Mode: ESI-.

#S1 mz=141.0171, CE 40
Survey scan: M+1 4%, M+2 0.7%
59.014:100[C2H3O2- (loss of C2H3NaO2)] 87.995:1 122.553:1 132.499:1 139.197:1
-> Ion formula probably C4H6NaO4-. This ion alone may not settle the call. RT 577 s.

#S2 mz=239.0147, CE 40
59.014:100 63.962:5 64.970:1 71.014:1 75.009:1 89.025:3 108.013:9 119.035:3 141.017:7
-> Low-mass fragments fit 59.014 C2H3O2-. Candidate ion formulas, none certain: C7H12O5PS- (score 0.28, explains 89%). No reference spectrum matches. The spectrum may be mixed. RT 586 s.

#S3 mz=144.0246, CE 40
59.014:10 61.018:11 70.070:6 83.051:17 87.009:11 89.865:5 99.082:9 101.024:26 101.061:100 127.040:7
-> Low-mass fragments fit 83.051 C5H7O-. Formula: undetermined. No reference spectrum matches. RT 611 s.

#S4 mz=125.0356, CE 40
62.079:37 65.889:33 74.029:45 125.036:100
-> Ion formula probably C5H5N2O2-. Much of the strong signal is not assigned to this ion. RT 621 s.

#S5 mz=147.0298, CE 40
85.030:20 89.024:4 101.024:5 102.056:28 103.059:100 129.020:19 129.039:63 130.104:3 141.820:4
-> The ion is C5H7O5-. Much of the strong signal is not assigned to this ion. RT 658 s.

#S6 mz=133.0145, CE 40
59.014:2 71.014:37[C3H3O2- (loss of CH2O3)] 72.017:4 72.993:9[C2HO3- (loss of C2H4O2)] 88.041:14 89.025:6[C3H5O3- (loss of CO2)] 89.044:34 115.004:100[C4H3O4- (loss of H2O)] 116.007:15 133.015:37[precursor]
-> Likely Malic acid, O=C(O)CC(O)C(=O)O (C4H6O5, [M-H]-). RT 686 s.
Ranked candidates for C4H6O5 [M-H]-: 0.82 Malic acid, O=C(O)CC(O)C(=O)O | 0.03 2,3-dihydroxy-4-oxobutanoic acid, O=CC(O)C(O)C(=O)O | 0.15 other

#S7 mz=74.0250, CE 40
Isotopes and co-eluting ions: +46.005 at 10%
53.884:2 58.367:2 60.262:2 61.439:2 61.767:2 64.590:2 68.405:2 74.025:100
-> The ion is C2H4NO2-. May be an in-source fragment. RT 727 s.

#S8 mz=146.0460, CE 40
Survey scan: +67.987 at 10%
57.034:4 61.988:5 74.025:6[C2H4NO2- (loss of C3H4O2)] 76.971:4 84.970:4 85.030:20[C4H5O2- (loss of CH3NO2)] 87.009:23[C3H3O3- (loss of C2H5NO)] 102.056:100[C4H8NO2- (loss of CO2)] 103.041:5[C4H7O3- (loss of HNCO)] 128.036:54[C5H6NO3- (loss of H2O)] 129.020:13[C5H5O4- (loss of NH3)] 146.046:37[precursor]
-> Likely glutamic acid, NC(CCC(=O)O)C(=O)O or a close isomer (C5H9NO4, [M-H]-). RT 748 s.
Ranked candidates for C5H9NO4 [M-H]-: 0.44 glutamic acid, NC(CCC(=O)O)C(=O)O | 0.56 other

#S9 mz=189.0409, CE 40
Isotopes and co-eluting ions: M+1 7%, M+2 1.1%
57.035:7[C3H5O- (loss of C4H4O5)] 59.014:16[C2H3O2- acetate or sugar cross-ring ion] 71.014:2 78.959:79 83.051:3 85.030:34[C4H5O2- (loss of C3H4O4)] 87.009:44[C3H3O3- (loss of C4H6O3)] 99.009:3 101.013:2 101.061:9[C5H9O2- (loss of C2O4)] 102.065:2 102.970:4 103.065:4 111.009:100[C5H3O3- (loss of C2H6O3)] 127.040:8[C6H7O3- (loss of CH2O3)] 128.044:2 129.020:8[C5H5O4- from *C(O)(CC(=C)O)C(=O)O] 129.045:8 129.054:2 147.056:2 171.030:2 173.035:12
-> Likely 2-hydroxy-2-(2-hydroxyprop-2-enyl)butanedioic acid, C=C(O)CC(O)(CC(=O)O)C(=O)O (C7H10O6, [M-H]-). RT 761 s.
Ranked candidates for C7H10O6 [M-H]-: 0.70 2-hydroxy-2-(2-hydroxyprop-2-enyl)butanedioic acid, C=C(O)CC(O)(CC(=O)O)C(=O)O | 0.30 other

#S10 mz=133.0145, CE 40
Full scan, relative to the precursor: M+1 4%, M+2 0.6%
69.073:2 71.014:41[C3H3O2- (loss of CH2O3)] 72.993:4 89.025:6[C3H5O3- (loss of CO2)] 115.004:100[C4H3O4- (loss of H2O)] 133.015:40[precursor]
-> Likely Malic acid, O=C(O)CC(O)C(=O)O (C4H6O5, [M-H]-). Class: Hydroxy acids and derivatives. RT 768 s.
Ranked candidates for C4H6O5 [M-H]-: 0.83 Malic acid, O=C(O)CC(O)C(=O)O | 0.03 2,3-dihydroxy-4-oxobutanoic acid, O=CC(O)C(O)C(=O)O | 0.14 other

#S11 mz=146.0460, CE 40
57.035:6[C3H5O- (loss of C2H3NO3)] 59.014:5[C2H3O2- (loss of C3H5NO2)] 61.988:5 67.076:4 74.025:9[C2H4NO2- (loss of C3H4O2)] 85.030:24[C4H5O2- (loss of CH3NO2)] 87.009:21[C3H3O3- (loss of C2H5NO)] 96.987:4 101.025:4[C4H5O3- (loss of CH3NO)] 102.035:5 102.056:100[C4H8NO2- (loss of CO2)] 103.040:5[C4H7O3- (loss of HNCO)] 128.036:52[C5H6NO3- (loss of H2O)] 129.020:11[C5H5O4- (loss of NH3)] 146.047:36[precursor]
-> Tentatively glutamic acid, NC(CCC(=O)O)C(=O)O (C5H9NO4, [M-H]-). Class: Carboxylic acids and derivatives. RT 773 s.
Ranked candidates for C5H9NO4 [M-H]-: 0.70 glutamic acid, NC(CCC(=O)O)C(=O)O | 0.30 other

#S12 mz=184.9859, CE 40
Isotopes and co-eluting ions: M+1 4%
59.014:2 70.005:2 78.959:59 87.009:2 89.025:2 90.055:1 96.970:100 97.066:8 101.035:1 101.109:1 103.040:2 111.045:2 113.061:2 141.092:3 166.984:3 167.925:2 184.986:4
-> Likely inorganic or metal-containing ion. RT 798 s.

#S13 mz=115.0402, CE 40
65.973:7 71.014:100[C3H3O2- (loss of C2H4O)] 71.050:81[C4H7O- (loss of CO2)] 73.041:8 97.030:14[C5H5O2- (loss of H2O)] 109.863:7 115.040:61[precursor]
-> C5H7O3-; most likely C5H8O3 as [M-H]-. No structure assigned. A better scan would help confirm this. The spectrum may be mixed. RT 884 s.
Ranked candidates for C5H8O3 [M-H]-: 0.23 Levulinic acid, CC(=O)CCC(=O)O | 0.10 3-hydroxycyclobutane-1-carboxylic acid, O=C(O)C1CC(O)C1 | 0.08 5-oxopentanoate, O=CCCCC(=O)O | 0.59 other

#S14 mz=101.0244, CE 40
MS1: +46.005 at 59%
57.034:17[C3H5O- (loss of CO2)] 57.211:5 59.014:100[C2H3O2- (loss of C2H2O)] 73.030:45[C3H5O2- (loss of CO)] 83.381:7 84.677:7
-> The ion is C4H5O3-. RT 976 s.

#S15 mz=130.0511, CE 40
88.041:100[C3H6NO2- (loss of C2H2O)] 103.100:25
-> The ion is C5H8NO3-. Class: Carboxylic acids and derivatives. A better scan would help confirm this. The spectrum may be mixed. RT 1077 s.

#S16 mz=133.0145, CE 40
59.014:8[C2H3O2- (loss of C2H2O3)] 71.014:35[C3H3O2- (loss of CH2O3)] 72.993:4[C2HO3- (loss of C2H4O2)] 89.025:7[C3H5O3- (loss of CO2)] 96.969:5 115.004:100[C4H3O4- (loss of H2O)] 115.921:3 133.015:34[precursor]
-> The ion is C4H5O5-. A better scan would help confirm this. The spectrum may be mixed. RT 1103 s.

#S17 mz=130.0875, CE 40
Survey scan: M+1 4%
72.986:2 88.041:3[C3H6NO2- (loss of C3H6)] 128.019:1 130.088:100[precursor]
-> C6H12NO2-; most likely C6H13NO2 as [M-H]-. No structure assigned. RT 1130 s.

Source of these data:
Organism: Mus musculus
Mass spectrometer: Thermo Q Exactive Plus Orbitrap
Dose: 20 ng/mL
Material: bone marrow-derived macrophages
Time: 16 hours
Treatment: IL-4
Genotype: wild type
Sample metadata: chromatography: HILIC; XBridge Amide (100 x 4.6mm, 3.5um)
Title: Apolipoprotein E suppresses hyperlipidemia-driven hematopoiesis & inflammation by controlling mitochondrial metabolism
